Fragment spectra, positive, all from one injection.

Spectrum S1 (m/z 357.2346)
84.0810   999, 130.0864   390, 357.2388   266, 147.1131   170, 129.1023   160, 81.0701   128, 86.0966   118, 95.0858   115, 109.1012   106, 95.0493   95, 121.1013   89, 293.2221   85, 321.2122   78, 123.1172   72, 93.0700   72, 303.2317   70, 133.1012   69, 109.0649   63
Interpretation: Fragments with one fitting formula: 147.1131 C6H15N2O2+, 133.1012 C10H13+, 123.1172 C9H15+, 121.1013 C9H13+, 109.1012 C8H13+, 95.0858 C7H11+, 95.0493 C6H7O+, 93.0700 C7H9+, 86.0966 C5H12N+, 84.0810 C5H10N+, 81.0701 C6H9+. Possible markers: 84.0810 (lysine or pipecolate immonium). Observed at 3.4 min.

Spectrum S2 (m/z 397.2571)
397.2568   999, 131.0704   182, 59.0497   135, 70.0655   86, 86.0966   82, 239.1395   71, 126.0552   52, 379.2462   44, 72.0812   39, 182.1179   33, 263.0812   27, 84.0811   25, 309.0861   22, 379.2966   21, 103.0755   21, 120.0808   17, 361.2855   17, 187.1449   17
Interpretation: Losses from the precursor: H2O to 379.2462. Fragments with one fitting formula: 131.0704 C6H11O3+, 126.0552 C6H8NO2+, 86.0966 C5H12N+, 84.0811 C5H10N+, 72.0812 C4H10N+, 70.0655 C4H8N+, 59.0497 C3H7O+. Possible markers: 86.0966 (leucine or isoleucine immonium), 70.0655 (proline immonium). Observed at 3.3 min.

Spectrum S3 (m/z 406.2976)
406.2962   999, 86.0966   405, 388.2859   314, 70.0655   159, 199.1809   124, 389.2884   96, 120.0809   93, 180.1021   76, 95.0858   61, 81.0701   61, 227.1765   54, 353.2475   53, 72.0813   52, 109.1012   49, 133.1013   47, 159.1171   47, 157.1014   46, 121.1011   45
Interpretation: Losses from the precursor: H2O to 388.2859. Candidate ion formulas, none certain: C24H40NO4+ (score 0.72, explains 84%). Assuming C24H40NO4+: fragment formulas: 388.2859 C24H38NO3+, 353.2475 C24H33O2+, 180.1021 C10H14NO2+, 159.1171 C12H15+, 157.1014 C12H13+, 133.1013 C10H13+, 121.1011 C9H13+, 109.1012 C8H13+, 95.0858 C7H11+, 86.0966 C5H12N+, 81.0701 C6H9+, 72.0813 C4H10N+, 70.0655 C4H8N+. Observed at 3.3 min.

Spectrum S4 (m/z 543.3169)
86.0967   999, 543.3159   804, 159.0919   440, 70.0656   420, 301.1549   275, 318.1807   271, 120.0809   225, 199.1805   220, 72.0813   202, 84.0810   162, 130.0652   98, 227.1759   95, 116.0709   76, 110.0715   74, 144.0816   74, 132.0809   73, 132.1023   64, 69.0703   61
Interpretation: Tentative composition C29H43N4O6+. Another ion of the same compound would help confirm this. (p = 0.54). Observed at 3.3 min.
Peak formulas, by exact mass: 69.0703 C5H9+; 70.0656 C4H8N+; 72.0813 C4H10N+; 84.0810 C5H10N+; 86.0967 C5H12N+; 110.0715 C5H8N3+; 116.0709 C5H10NO2+; 130.0652 C9H8N+; 132.0809 C9H10N+; 132.1023 C6H14NO2+; 144.0816 C10H10N+; 159.0919 C10H11N2+; 199.1805 C11H23N2O+; 227.1759 C12H23N2O2+; 301.1549 C17H21N2O3+; 318.1807 C17H24N3O3+; 543.3159 C29H43N4O6+ (precursor)

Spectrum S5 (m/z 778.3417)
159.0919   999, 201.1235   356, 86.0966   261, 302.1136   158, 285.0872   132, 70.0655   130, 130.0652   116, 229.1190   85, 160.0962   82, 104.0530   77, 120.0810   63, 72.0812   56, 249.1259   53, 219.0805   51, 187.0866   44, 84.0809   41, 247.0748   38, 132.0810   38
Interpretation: Fragments with one fitting formula: 159.0919 C10H11N2+, 130.0652 C9H8N+, 86.0966 C5H12N+, 72.0812 C4H10N+, 70.0655 C4H8N+. Possible markers: 159.0919 (tryptophan immonium), 86.0966 (leucine or isoleucine immonium). Observed at 3.3 min.

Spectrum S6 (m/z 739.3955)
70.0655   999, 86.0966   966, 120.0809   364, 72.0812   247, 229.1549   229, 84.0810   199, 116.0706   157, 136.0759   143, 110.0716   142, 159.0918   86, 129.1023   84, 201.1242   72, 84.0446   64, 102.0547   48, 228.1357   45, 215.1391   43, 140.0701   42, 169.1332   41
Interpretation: Fragments with one fitting formula: 159.0918 C10H11N2+, 136.0759 C8H10NO+, 116.0706 C5H10NO2+, 86.0966 C5H12N+, 84.0810 C5H10N+, 84.0446 C4H6NO+, 72.0812 C4H10N+, 70.0655 C4H8N+. Possible markers: 86.0966 (leucine or isoleucine immonium), 84.0810 (lysine or pipecolate immonium), 70.0655 (proline immonium). Observed at 3.3 min.

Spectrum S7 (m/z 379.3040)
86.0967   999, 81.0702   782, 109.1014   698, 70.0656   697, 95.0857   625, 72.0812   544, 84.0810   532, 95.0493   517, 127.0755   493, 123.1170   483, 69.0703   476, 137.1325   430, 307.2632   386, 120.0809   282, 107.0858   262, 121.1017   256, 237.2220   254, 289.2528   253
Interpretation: Tentative composition C23H40NO3+. What was isolated is the M+1 isotope of that ion. (p = 0.74). Observed at 3.3 min.

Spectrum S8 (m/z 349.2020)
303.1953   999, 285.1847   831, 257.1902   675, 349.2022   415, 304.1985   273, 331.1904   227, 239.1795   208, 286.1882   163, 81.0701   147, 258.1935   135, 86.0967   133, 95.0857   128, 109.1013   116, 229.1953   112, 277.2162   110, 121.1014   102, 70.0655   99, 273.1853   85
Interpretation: Losses from the precursor: H2O to 331.1904. Fragments with one fitting formula: 121.1014 C9H13+, 109.1013 C8H13+, 95.0857 C7H11+, 86.0967 C5H12N+, 81.0701 C6H9+, 70.0655 C4H8N+. Observed at 3.3 min.

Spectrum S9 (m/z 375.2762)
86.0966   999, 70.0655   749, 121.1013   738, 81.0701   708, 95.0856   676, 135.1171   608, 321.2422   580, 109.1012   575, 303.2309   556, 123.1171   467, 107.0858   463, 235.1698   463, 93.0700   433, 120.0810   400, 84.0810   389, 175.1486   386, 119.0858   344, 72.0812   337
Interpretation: Fragments with one fitting formula: 135.1171 C10H15+, 123.1171 C9H15+, 121.1013 C9H13+, 119.0858 C9H11+, 109.1012 C8H13+, 107.0858 C8H11+, 95.0856 C7H11+, 93.0700 C7H9+, 86.0966 C5H12N+, 84.0810 C5H10N+, 81.0701 C6H9+, 72.0812 C4H10N+, 70.0655 C4H8N+. Possible markers: 86.0966 (leucine or isoleucine immonium), 84.0810 (lysine or pipecolate immonium), 70.0655 (proline immonium). Candidate ion formulas, none certain: C21H35N4O2+ (score 0.19, explains 100%). Observed at 3.3 min.

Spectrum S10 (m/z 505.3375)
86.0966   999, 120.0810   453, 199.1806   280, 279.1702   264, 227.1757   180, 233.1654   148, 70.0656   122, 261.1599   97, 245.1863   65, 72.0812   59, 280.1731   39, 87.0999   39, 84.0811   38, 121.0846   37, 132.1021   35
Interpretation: [M+H]+ of C27H44N4O5; a weak lead is CC(C)CC(N)C(=O)NC(CC(C)C)C(=O)NC(CC(C)C)C(=O)NC(Cc1ccccc1)C(=O)O or something close to it. Likely class: Polypeptides. (p = 0.52). Observed at 3.2 min.
Peak formulas, by exact mass: 70.0656 C4H8N+; 72.0812 C4H10N+; 86.0966 C5H12N+; 199.1806 C11H23N2O+; 227.1757 C12H23N2O2+; 233.1654 C14H21N2O+; 245.1863 C12H25N2O3+; 261.1599 C15H21N2O2+; 279.1702 C15H23N2O3+
Possible structures for C27H44N4O5 [M+H]+ (probability): CC(C)CC(N)C(=O)NC(CC(C)C)C(=O)NC(CC(C)C)C(=O)NC(Cc1ccccc1)C(=O)O (0.15); CCC(C)C(N)C(=O)NC(C(=O)NC(C(=O)NC(Cc1ccccc1)C(=O)O)C(C)CC)C(C)CC (0.06); none of these (0.79)

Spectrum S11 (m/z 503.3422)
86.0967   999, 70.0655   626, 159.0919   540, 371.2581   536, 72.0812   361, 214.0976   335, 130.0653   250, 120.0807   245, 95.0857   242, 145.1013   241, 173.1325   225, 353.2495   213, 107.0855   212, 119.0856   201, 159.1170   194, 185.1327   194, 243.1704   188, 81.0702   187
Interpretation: Fragments with one fitting formula: 173.1325 C13H17+, 159.1170 C12H15+, 159.0919 C10H11N2+, 145.1013 C11H13+, 130.0653 C9H8N+, 119.0856 C9H11+, 107.0855 C8H11+, 95.0857 C7H11+, 86.0967 C5H12N+, 81.0702 C6H9+, 72.0812 C4H10N+, 70.0655 C4H8N+. Possible markers: 159.0919 (tryptophan immonium), 130.0653 (indole methylene), 86.0967 (leucine or isoleucine immonium). Observed at 3.4 min.

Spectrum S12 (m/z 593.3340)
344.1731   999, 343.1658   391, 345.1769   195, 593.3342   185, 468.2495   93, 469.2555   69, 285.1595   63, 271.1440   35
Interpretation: Likely formula C33H44N4O6 ([M+H]+, ion C33H45N4O6+). Likely class: Tetrapyrroles and derivatives. (p = 0.74). Observed at 3.3 min.
Peak formulas, by exact mass: 285.1595 C17H21N2O2+; 343.1658 C19H23N2O4+; 344.1731 C19H24N2O4+•; 468.2495 C26H34N3O5+ loss of C7H11NO; 593.3342 C33H45N4O6+ (precursor)
Possible structures for C33H44N4O6 [M+H]+ (probability): CCC1=C(C)C(Cc2[nH]c(C=C3N=C(CC4NC(=O)C(C)C4CC)C(C)=C3CCC(=O)O)c(CCC(=O)O)c2C)NC1=O (in silico) (0.16); none of these (0.84)

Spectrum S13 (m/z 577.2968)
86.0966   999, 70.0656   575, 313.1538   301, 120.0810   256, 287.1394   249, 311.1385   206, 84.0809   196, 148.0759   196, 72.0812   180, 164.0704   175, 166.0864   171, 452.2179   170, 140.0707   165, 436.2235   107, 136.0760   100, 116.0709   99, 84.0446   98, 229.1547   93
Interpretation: Fragments with one fitting formula: 136.0760 C8H10NO+, 116.0709 C5H10NO2+, 86.0966 C5H12N+, 84.0809 C5H10N+, 84.0446 C4H6NO+, 72.0812 C4H10N+, 70.0656 C4H8N+. Possible markers: 86.0966 (leucine or isoleucine immonium), 84.0809 (lysine or pipecolate immonium), 70.0656 (proline immonium). Observed at 3.3 min.

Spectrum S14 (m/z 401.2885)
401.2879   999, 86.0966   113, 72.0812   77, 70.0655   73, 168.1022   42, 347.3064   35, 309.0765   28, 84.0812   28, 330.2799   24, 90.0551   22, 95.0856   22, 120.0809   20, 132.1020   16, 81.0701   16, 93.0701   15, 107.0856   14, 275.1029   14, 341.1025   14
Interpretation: Fragments with one fitting formula: 107.0856 C8H11+, 95.0856 C7H11+, 93.0701 C7H9+, 90.0551 C3H8NO2+, 86.0966 C5H12N+, 84.0812 C5H10N+, 81.0701 C6H9+, 72.0812 C4H10N+, 70.0655 C4H8N+. Possible markers: 86.0966 (leucine or isoleucine immonium), 84.0812 (lysine or pipecolate immonium), 70.0655 (proline immonium). Observed at 3.4 min.

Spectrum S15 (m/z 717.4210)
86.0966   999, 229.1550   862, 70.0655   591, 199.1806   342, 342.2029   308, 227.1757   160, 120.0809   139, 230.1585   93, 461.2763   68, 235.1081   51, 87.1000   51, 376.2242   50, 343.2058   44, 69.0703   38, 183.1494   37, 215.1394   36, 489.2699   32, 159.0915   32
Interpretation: Likely formula C36H56N6O9 ([M+H]+, ion C36H57N6O9+). (p = 0.80). Observed at 3.3 min.
Peak formulas, by exact mass: 70.0655 C4H8N+; 86.0966 C5H12N+; 199.1806 C11H23N2O+; 227.1757 C12H23N2O2+; 229.1550 C11H21N2O3+; 235.1081 C12H15N2O3+; 342.2029 C16H28N3O5+; 376.2242 C20H30N3O4+

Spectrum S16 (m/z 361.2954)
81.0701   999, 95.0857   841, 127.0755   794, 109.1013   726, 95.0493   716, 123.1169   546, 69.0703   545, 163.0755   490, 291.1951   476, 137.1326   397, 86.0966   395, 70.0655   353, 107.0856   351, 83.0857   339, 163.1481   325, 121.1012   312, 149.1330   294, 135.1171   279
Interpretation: Fragments with one fitting formula: 149.1330 C11H17+, 137.1326 C10H17+, 135.1171 C10H15+, 127.0755 C7H11O2+, 123.1169 C9H15+, 121.1012 C9H13+, 109.1013 C8H13+, 107.0856 C8H11+, 95.0857 C7H11+, 95.0493 C6H7O+, 86.0966 C5H12N+, 83.0857 C6H11+, 81.0701 C6H9+, 70.0655 C4H8N+, 69.0703 C5H9+. Possible markers: 86.0966 (leucine or isoleucine immonium), 70.0655 (proline immonium). Observed at 3.3 min.

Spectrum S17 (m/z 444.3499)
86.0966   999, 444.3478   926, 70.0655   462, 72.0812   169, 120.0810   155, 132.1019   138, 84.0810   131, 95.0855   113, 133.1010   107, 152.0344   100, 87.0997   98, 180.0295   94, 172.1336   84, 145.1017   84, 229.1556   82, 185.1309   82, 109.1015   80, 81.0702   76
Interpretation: Tentative composition C28H46NO3+. (p = 0.72). Observed at 3.3 min.
Peak formulas, by exact mass: 70.0655 C4H8N+; 72.0812 C4H10N+; 81.0702 C6H9+; 84.0810 C5H10N+; 86.0966 C5H12N+; 95.0855 C7H11+; 109.1015 C8H13+; 132.1019 C6H14NO2+; 133.1010 C10H13+; 145.1017 C11H13+; 152.0344 C7H6NO3+; 172.1336 C9H18NO2+; 444.3478 C28H46NO3+ (precursor)

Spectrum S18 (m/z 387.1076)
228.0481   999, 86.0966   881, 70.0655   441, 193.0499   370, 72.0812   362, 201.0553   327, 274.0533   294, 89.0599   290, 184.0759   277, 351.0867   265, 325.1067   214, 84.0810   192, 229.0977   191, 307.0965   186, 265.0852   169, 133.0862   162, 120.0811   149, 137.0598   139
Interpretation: Losses from the precursor: 2 H2O to 351.0867. Fragments with one fitting formula: 133.0862 C6H13O3+, 89.0599 C4H9O2+, 86.0966 C5H12N+, 84.0810 C5H10N+, 72.0812 C4H10N+, 70.0655 C4H8N+. Possible markers: 133.0862 (polyethylene glycol unit), 89.0599 (polyethylene glycol unit), 84.0810 (lysine or pipecolate immonium). Observed at 3.3 min.

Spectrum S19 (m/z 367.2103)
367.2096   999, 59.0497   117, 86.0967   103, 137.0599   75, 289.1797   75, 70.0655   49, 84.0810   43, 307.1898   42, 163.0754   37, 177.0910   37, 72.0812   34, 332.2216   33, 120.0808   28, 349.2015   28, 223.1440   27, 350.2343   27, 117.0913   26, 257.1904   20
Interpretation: Losses from the precursor: C2H4O2 to 307.1898. Fragments with one fitting formula: 117.0913 C6H13O2+, 86.0967 C5H12N+, 84.0810 C5H10N+, 72.0812 C4H10N+, 70.0655 C4H8N+, 59.0497 C3H7O+. Possible markers: 86.0967 (leucine or isoleucine immonium), 84.0810 (lysine or pipecolate immonium), 70.0655 (proline immonium). Observed at 3.3 min.

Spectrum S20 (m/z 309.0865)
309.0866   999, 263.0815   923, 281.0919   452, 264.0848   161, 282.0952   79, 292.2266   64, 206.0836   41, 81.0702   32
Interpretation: [M+H]+ of C17H12N2O4, probably Flazin, O=C(O)c1cc2c([nH]c3ccccc32)c(-c2ccc(CO)o2)n1. (p = 0.74). Observed at 3.3 min.
Peak formulas, by exact mass: 263.0815 C16H11N2O2+ loss of CH2O2; 281.0919 C16H13N2O3+ loss of CO; 309.0866 C17H13N2O4+ (precursor)
Possible structures for C17H12N2O4 [M+H]+ (probability): Flazin, O=C(O)c1cc2c([nH]c3ccccc32)c(-c2ccc(CO)o2)n1 (0.74); none of these (0.26)

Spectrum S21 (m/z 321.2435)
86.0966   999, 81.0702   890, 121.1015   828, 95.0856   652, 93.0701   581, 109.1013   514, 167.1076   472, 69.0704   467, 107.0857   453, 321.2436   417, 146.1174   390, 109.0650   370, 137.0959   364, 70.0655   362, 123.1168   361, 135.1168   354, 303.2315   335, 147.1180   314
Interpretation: Fragments with one fitting formula: 167.1076 C10H15O2+, 135.1168 C10H15+, 123.1168 C9H15+, 121.1015 C9H13+, 109.1013 C8H13+, 109.0650 C7H9O+, 107.0857 C8H11+, 95.0856 C7H11+, 93.0701 C7H9+, 86.0966 C5H12N+, 81.0702 C6H9+, 70.0655 C4H8N+, 69.0704 C5H9+. Possible markers: 86.0966 (leucine or isoleucine immonium), 70.0655 (proline immonium). Observed at 3.3 min.

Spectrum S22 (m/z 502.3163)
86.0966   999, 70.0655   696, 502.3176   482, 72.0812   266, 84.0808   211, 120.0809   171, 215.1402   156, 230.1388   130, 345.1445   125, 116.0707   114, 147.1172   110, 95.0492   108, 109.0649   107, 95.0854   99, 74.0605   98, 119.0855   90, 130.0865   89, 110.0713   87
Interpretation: Fragments with one fitting formula: 147.1172 C11H15+, 130.0865 C6H12NO2+, 119.0855 C9H11+, 116.0707 C5H10NO2+, 110.0713 C5H8N3+, 109.0649 C7H9O+, 95.0854 C7H11+, 86.0966 C5H12N+, 84.0808 C5H10N+, 74.0605 C3H8NO+, 72.0812 C4H10N+, 70.0655 C4H8N+. Possible markers: 86.0966 (leucine or isoleucine immonium), 84.0808 (lysine or pipecolate immonium), 70.0655 (proline immonium). Observed at 3.3 min.

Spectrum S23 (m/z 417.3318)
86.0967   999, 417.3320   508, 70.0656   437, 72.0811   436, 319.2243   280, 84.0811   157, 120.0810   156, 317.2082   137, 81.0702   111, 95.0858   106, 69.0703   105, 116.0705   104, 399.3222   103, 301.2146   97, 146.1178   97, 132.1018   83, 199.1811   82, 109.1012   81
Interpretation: Likely formula C22H44N2O5 ([M+H]+, ion C22H45N2O5+). This scan alone may not settle the call. (p = 0.81). Observed at 3.3 min.
Peak formulas, by exact mass: 69.0703 C5H9+; 70.0656 C4H8N+; 72.0811 C4H10N+; 81.0702 C6H9+; 84.0811 C5H10N+; 86.0967 C5H12N+; 95.0858 C7H11+; 109.1012 C8H13+; 116.0705 C5H10NO2+; 132.1018 C6H14NO2+; 146.1178 C7H16NO2+; 199.1811 C11H23N2O+; 317.2082 C15H29N2O5+ loss of C7H16; 319.2243 C15H31N2O5+ loss of C7H14; 399.3222 C22H43N2O4+ loss of H2O; 417.3320 C22H45N2O5+ (precursor)

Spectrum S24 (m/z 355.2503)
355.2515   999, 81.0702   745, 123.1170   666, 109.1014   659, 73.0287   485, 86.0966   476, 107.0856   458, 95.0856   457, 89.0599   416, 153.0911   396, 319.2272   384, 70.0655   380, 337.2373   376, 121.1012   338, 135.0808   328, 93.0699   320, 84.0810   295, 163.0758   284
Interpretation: Fragments with one fitting formula: 135.0808 C9H11O+, 123.1170 C9H15+, 121.1012 C9H13+, 109.1014 C8H13+, 107.0856 C8H11+, 95.0856 C7H11+, 93.0699 C7H9+, 89.0599 C4H9O2+, 86.0966 C5H12N+, 84.0810 C5H10N+, 81.0702 C6H9+, 73.0287 C3H5O2+, 70.0655 C4H8N+. Possible markers: 89.0599 (polyethylene glycol unit), 86.0966 (leucine or isoleucine immonium), 84.0810 (lysine or pipecolate immonium). Observed at 3.4 min.

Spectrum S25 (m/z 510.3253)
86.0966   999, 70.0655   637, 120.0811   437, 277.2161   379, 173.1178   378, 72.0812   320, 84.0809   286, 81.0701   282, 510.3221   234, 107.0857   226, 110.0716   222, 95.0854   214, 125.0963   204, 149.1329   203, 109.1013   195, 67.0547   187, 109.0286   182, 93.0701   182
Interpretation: Tentative composition C24H48NO10+. This scan alone may not settle the call. (p = 0.84). Observed at 3.4 min.
Peak formulas, by exact mass: 67.0547 C5H7+; 81.0701 C6H9+; 93.0701 C7H9+; 95.0854 C7H11+; 107.0857 C8H11+; 109.0286 C6H5O2+; 109.1013 C8H13+; 125.0963 C8H13O+; 149.1329 C11H17+; 173.1178 C9H17O3+; 277.2161 C18H29O2+; 510.3221 C24H48NO10+ (precursor)

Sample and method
Sample origin: Mus musculus
Mass spectrometer: Q Exactive
Preparation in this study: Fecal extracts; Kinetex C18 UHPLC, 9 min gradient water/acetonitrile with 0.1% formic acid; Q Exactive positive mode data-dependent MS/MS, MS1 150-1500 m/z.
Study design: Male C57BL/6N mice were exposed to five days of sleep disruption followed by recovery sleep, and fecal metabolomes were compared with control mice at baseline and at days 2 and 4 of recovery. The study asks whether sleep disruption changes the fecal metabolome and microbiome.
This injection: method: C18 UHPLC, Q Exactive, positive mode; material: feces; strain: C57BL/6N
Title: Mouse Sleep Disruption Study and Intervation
Keywords: Sleep Disruption
